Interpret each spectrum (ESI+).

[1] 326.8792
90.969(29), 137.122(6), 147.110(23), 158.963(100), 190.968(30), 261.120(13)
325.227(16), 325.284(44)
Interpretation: Reads as inorganic or metal-containing ion. This scan alone may not settle the call. (p = 0.77). RT 558 s.

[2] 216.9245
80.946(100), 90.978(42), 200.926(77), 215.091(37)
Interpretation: Probably not a sample metabolite as such: salt cluster ion, C2H2O4ClNa4+. This scan alone may not settle the call. (p = 0.95). RT 562 s.

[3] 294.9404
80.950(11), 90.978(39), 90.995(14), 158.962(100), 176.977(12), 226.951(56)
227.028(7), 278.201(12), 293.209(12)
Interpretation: Probably not a sample metabolite as such: salt cluster ion, C4O4F6Na3+. (p = 0.97). RT 567 s.

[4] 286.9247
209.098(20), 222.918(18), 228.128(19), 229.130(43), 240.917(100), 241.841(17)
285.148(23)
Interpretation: Reads as inorganic or metal-containing ion. This scan alone may not settle the call. (p = 0.69). RT 567 s.

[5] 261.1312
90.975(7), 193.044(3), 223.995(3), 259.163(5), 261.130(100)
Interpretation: Tentative composition C10H22NaO6+. Another ion of the same compound would help confirm this. RT 570 s.

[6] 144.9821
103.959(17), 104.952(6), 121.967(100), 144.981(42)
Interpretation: Tentative composition C5H2N2NaS+. This scan alone may not settle the call. Much of the strong signal is not assigned to this ion. RT 573 s.

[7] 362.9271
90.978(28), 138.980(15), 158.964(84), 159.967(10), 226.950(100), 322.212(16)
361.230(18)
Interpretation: Reads as inorganic or metal-containing ion. (p = 0.80). RT 575 s.

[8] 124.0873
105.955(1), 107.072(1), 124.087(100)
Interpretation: Tentative composition C6H10N3+. This scan alone may not settle the call. RT 584 s.

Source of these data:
Organism or sample type: Homo sapiens
MS platform: maXis
This injection: material: facial skin swab; clinical group: healthy; extract: ethanol-water 1:1; method: C18 reverse phase, ESI positive, maXis
Title: Shiseido skin samples
Tags: skin, beauty products
Accession: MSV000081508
